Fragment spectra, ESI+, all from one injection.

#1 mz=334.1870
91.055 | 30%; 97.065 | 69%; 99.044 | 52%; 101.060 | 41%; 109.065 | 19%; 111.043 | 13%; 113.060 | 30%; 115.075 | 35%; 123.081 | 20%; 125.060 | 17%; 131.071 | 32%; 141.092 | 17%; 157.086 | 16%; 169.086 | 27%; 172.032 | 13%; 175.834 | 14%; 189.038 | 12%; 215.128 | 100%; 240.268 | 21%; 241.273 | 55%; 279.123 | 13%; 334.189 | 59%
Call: Likely formula C15H24O7 ([M+NH4]+, ion C15H28NO7+). This scan alone may not settle the call. Elutes at 439 s.
Annotated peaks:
  91.055 C7H7+
  97.065 C6H9O+
  99.044 C5H7O2+
  101.060 C5H9O2+
  109.065 C7H9O+
  113.060 C6H9O2+
  115.075 C6H11O2+
  123.081 C8H11O+
  125.060 C7H9O2+
  131.071 C6H11O3+
  141.092 C8H13O2+ (C7H15NO5 lost)
  157.086 C8H13O3+ (C7H15NO4 lost)
  169.086 C9H13O3+ (C6H15NO4 lost)
  215.128 C11H19O4+ (C4H9NO3 lost)
  334.189 C15H28NO7+ precursor

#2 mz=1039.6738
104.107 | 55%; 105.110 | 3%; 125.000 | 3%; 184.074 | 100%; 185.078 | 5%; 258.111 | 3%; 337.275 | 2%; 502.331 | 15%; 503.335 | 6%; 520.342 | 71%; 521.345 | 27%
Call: Best ion formula, uncertain: C52H101N2O14P2+. Class: Glycerophospholipids. Elutes at 410 s.
Annotated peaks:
  104.107 C5H14NO+
  184.074 C5H15NO4P+

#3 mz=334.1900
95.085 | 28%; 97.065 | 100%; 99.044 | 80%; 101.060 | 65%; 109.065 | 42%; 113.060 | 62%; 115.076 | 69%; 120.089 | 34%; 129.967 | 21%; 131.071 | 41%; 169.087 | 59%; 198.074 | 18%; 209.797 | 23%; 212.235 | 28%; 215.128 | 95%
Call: Small ions: 131.071 C6H11O3+, 115.076 C6H11O2+, 113.060 C6H9O2+, 109.065 C7H9O+, 95.085 C7H11+. No formula scored well. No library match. Elutes at 427 s.

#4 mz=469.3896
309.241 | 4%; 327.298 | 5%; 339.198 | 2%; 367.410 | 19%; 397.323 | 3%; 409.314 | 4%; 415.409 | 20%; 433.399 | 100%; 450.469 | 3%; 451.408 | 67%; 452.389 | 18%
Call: Best ion formula, uncertain: C28H53O5+. This scan alone may not settle the call. Much of the strong signal is not assigned to this ion. Elutes at 444 s.

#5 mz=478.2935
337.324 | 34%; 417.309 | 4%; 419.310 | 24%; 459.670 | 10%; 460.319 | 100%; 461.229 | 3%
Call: Composition C23H45NO7P+; not identified further. This scan alone may not settle the call. Much of the strong signal is not assigned to this ion. Elutes at 433 s.

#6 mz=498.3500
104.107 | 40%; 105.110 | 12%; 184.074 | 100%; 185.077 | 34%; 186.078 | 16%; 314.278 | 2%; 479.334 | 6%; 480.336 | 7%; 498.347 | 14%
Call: Best ion formula, uncertain: C24H51NO7P+. What was isolated is the M+2 isotope of that ion. Elutes at 449 s.

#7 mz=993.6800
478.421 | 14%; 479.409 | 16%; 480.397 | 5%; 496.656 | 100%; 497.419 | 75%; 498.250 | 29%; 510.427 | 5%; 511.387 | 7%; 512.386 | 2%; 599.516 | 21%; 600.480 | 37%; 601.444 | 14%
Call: Composition C48H101N2O14P2+; not identified further. What was isolated is the M+2 isotope of that ion. Elutes at 452 s.

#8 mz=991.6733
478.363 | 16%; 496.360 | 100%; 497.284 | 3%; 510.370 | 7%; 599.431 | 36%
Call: Composition C48H101N2O14P2+; not identified further. This scan alone may not settle the call. Elutes at 451 s.
Annotated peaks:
  496.360 C35H46NO+
  510.370 C29H53NO4P+

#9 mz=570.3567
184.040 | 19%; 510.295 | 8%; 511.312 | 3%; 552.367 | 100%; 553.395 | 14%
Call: Composition C30H53NO7P+; not identified further. This scan alone may not settle the call. Much of the strong signal is not assigned to this ion. Elutes at 436 s.

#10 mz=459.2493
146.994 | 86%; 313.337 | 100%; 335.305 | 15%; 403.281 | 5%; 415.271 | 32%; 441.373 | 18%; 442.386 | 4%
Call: Best ion formula, uncertain: C21H41NaO7P+. This scan alone may not settle the call. Elutes at 450 s.

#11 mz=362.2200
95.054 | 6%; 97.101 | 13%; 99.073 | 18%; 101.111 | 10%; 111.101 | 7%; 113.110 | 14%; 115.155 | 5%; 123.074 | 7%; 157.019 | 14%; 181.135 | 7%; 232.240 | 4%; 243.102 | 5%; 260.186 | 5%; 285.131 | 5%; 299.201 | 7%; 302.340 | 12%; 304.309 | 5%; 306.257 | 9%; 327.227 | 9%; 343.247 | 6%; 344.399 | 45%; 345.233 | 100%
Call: Composition C17H32NO7+; not identified further. This scan alone may not settle the call. Much of the strong signal is not assigned to this ion. Elutes at 441 s.

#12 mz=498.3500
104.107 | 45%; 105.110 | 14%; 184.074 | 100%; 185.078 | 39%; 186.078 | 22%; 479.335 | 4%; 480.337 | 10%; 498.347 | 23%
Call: Best ion formula, uncertain: C24H51NO7P+. What was isolated is the M+2 isotope of that ion. Elutes at 458 s.

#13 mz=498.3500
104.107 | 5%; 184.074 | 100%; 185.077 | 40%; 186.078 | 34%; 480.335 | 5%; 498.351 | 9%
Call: Best ion formula, uncertain: C24H51NO7P+. What was isolated is the M+2 isotope of that ion. Elutes at 438 s.

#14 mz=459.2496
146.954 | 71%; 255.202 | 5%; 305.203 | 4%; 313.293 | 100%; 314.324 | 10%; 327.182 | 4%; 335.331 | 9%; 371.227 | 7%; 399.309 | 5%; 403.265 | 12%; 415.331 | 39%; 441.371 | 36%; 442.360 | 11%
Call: Best ion formula, uncertain: C21H41NaO7P+. This scan alone may not settle the call. Elutes at 459 s.

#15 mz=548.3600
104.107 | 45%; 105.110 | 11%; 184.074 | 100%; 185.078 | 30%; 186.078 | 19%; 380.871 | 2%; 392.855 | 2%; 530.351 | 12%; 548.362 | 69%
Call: Best ion formula, uncertain: C28H53NO7P+. What was isolated is the M+2 isotope of that ion. Elutes at 437 s.

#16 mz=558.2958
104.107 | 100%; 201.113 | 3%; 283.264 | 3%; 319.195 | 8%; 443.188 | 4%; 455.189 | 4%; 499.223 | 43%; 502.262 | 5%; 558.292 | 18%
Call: Probably LPC 18:2, C26H50NO7P, as [M+K]+. Another ion of the same compound would help confirm this. Elutes at 417 s.
Annotated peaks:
  104.107 C5H14NO+
  499.223 C23H41KO7P+ (C3H9N lost)
  558.292 C26H50KNO7P+ precursor

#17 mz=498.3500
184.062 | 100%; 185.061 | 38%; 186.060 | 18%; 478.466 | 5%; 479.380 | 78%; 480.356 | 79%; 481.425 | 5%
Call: Best ion formula, uncertain: C24H51NO7P+. What was isolated is the M+2 isotope of that ion. Elutes at 439 s.

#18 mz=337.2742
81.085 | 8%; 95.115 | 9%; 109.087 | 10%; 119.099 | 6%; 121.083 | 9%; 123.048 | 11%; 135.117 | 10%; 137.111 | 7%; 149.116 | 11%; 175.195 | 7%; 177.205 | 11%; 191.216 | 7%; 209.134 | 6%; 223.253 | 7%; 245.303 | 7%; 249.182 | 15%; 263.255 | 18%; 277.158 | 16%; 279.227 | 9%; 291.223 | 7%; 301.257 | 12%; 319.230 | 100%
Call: Best ion formula, uncertain: C21H37O3+. Much of the strong signal is not assigned to this ion. Elutes at 428 s.

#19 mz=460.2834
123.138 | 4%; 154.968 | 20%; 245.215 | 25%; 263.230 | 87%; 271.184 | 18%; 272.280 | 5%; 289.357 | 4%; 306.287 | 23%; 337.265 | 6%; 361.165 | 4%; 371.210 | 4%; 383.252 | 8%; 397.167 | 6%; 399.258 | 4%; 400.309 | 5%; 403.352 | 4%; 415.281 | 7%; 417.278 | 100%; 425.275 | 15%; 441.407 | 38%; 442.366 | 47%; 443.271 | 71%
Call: Best ion formula, uncertain: C23H43NO6P+. Elutes at 427 s.

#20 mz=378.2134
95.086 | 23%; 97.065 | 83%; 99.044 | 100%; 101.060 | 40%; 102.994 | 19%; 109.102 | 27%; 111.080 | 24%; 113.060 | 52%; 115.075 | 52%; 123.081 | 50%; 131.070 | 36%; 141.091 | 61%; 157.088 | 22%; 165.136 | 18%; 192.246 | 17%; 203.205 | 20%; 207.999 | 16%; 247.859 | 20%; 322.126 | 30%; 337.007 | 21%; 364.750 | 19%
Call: Best ion formula, uncertain: C17H32NO8+. The call may need more than this one scan. Elutes at 443 s.
Annotated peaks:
  95.086 C7H11+
  97.065 C6H9O+
  99.044 C5H7O2+
  101.060 C5H9O2+
  109.102 C8H13+
  111.080 C7H11O+
  113.060 C6H9O2+
  115.075 C6H11O2+
  123.081 C8H11O+
  131.070 C6H11O3+
  141.091 C8H13O2+
  157.088 C11H11N+•

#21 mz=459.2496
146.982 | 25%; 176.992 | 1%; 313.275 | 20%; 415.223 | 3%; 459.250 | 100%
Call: Tentatively C=COP(=O)(O)OCC(O)COC(=O)CCCCCCCCCCCCCCC or a related isomer (C21H41O7P, [M+Na]+). Class: Glycerophospholipids. Elutes at 459 s.
Annotated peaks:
  146.982 C2H5NaO4P+
  313.275 C19H37O3+ (C2H4NaO4P lost)
  415.223 C19H37NaO6P+ (C2H4O lost)
  459.250 C21H41NaO7P+ precursor
Chance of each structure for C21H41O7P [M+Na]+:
  C=COP(=O)(O)OCC(O)COC(=O)CCCCCCCCCCCCCCC, p=0.25
  CCCCCCCCCCCCCCCC(=O)OCC(O)COP1(=O)OCCO1 (in silico), p=0.10
  something else, p=0.65

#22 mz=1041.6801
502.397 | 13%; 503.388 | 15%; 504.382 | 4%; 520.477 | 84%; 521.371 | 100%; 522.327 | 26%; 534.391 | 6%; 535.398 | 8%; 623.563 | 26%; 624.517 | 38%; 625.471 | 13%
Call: Best ion formula, uncertain: C52H101N2O14P2+. What was isolated is the M+2 isotope of that ion. Elutes at 412 s.

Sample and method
Species: Homo sapiens
Acquired on: LTQ Velos ETD
Method: LC-MS/MS lipidomics, positive mode
Material: blood plasma
Data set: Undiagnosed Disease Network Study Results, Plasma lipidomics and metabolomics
